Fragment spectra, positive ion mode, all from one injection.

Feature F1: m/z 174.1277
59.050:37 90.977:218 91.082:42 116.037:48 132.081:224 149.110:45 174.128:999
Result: The ion is C12H16N+. Elutes at 10.5 min.

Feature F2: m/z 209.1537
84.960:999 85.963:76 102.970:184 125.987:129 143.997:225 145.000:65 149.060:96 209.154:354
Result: Best ion formula, uncertain: C13H21O2+. This spectrum alone may not be enough to confirm it. Some main peaks are unassigned, so the spectrum may be mixed. Elutes at 5.7 min.

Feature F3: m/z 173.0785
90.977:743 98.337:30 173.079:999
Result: Best ion formula, uncertain: C6H14NaO4+. Elutes at 11.7 min.

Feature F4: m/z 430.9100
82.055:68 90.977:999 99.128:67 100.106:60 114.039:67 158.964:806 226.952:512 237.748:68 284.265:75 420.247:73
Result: Reads as inorganic or metal-containing ion. Elutes at 6.4 min.

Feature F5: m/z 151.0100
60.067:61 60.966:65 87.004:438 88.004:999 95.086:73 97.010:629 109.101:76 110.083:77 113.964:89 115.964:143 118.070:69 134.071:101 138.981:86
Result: Unassigned. Elutes at 8.3 min.

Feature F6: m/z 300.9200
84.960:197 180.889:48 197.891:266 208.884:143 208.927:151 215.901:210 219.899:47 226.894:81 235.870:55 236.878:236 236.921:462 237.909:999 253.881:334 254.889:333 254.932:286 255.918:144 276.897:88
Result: Reads as inorganic or metal-containing ion. Elutes at 12.0 min.

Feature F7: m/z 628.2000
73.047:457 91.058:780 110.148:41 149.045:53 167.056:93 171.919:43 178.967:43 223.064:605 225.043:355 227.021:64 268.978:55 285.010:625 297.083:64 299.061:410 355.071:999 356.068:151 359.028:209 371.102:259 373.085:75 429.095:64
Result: Reads as siloxane background ion. Elutes at 8.9 min.

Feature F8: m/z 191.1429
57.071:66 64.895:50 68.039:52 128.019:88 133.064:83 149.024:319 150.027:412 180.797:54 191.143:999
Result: Best ion formula, uncertain: C13H19O+. Another ion of the same compound would help confirm this. Elutes at 6.8 min.

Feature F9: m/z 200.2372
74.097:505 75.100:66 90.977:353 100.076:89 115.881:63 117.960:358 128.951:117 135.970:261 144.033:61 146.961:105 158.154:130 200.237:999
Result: The ion is C13H30N+. Elutes at 5.2 min.

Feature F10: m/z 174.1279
56.964:43 59.050:40 90.977:120 132.081:206[C9H10N+] 159.105:55[C11H13N+•] 174.128:999[precursor]
Result: Ion C12H16N+, likely [M+H]+ of C12H15N; structure open. Elutes at 11.0 min.
Ranked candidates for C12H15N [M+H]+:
37% 2,2,4-Trimethyl-1,2-dihydroquinoline, CC1=CC(C)(C)Nc2ccccc21
9% 6-methyl-7-propan-2-yl-2H-indole, Cc1ccc2c(c1C(C)C)=NCC=2
3% 5-isocyano-1,3-dimethyl-2-propan-2-ylbenzene, [C-]#[N+]c1cc(C)c(C(C)C)c(C)c1
51% not listed

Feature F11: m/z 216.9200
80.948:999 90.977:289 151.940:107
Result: Reads as inorganic or metal-containing ion. Elutes at 7.5 min.

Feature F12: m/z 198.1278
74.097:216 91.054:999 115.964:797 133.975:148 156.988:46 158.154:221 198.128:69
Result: The ion is C14H16N+. Elutes at 10.0 min.

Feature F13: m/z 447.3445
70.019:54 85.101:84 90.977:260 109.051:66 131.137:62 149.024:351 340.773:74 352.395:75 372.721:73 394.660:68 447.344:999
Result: Best ion formula, uncertain: C26H48NaO4+. This scan alone may not settle the call. Elutes at 9.7 min.

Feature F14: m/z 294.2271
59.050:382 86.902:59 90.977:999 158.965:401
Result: Best ion formula, uncertain: C14H32NO5+. Some main peaks are unassigned, so the spectrum may be mixed. Elutes at 5.7 min.

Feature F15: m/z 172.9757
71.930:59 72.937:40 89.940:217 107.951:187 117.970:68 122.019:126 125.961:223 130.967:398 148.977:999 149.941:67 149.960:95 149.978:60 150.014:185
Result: Reads as inorganic or metal-containing ion. Elutes at 12.0 min.

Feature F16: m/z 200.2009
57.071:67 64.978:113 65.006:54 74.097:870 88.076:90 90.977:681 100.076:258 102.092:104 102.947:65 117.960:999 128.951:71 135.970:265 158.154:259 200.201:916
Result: Ion C12H26NO+, likely [M+H]+ of C12H25NO; structure open. Elutes at 6.0 min.

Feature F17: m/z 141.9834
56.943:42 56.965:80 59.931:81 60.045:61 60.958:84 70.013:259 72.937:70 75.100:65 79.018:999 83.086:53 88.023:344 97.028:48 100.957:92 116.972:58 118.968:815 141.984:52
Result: Unassigned. Elutes at 6.0 min.

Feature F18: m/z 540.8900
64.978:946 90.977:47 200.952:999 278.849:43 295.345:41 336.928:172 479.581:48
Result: Reads as inorganic or metal-containing ion. Elutes at 9.0 min.

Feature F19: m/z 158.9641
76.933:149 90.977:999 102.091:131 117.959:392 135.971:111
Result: Reads as inorganic or metal-containing ion. Elutes at 8.0 min.

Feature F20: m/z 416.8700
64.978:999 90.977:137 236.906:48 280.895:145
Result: Reads as inorganic or metal-containing ion. Elutes at 11.9 min.

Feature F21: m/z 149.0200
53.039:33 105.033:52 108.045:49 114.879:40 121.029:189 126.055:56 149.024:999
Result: Unknown. Elutes at 5.9 min.

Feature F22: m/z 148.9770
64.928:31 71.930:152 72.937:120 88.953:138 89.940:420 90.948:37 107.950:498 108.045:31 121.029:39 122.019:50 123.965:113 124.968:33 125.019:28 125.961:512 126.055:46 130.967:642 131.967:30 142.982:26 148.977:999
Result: Reads as inorganic or metal-containing ion. Elutes at 12.1 min.

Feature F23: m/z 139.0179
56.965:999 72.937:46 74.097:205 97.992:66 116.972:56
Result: Reads as inorganic or metal-containing ion. Elutes at 5.5 min.

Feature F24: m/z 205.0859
57.070:53[C4H9+ from *CCCC] 113.964:318 131.974:154 149.023:999[C8H5O3+ from *C(=O)c1ccccc1C(=O)O] 191.144:40
Result: Likely Monobutyl phthalate, CCCCOC(=O)c1ccccc1C(=O)O (C12H14O4, [M+H-H2O]+). Elutes at 6.8 min.
Ranked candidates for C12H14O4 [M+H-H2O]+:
73% Monobutyl phthalate, CCCCOC(=O)c1ccccc1C(=O)O
27% not listed

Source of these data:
Mass spectrometer: Q Exactive
Study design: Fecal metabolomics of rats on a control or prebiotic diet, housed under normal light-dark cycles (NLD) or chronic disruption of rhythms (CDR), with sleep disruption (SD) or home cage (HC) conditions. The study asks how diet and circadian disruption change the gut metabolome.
Sample: run type: blank
Dataset: ONR Primary - Rat - fecal
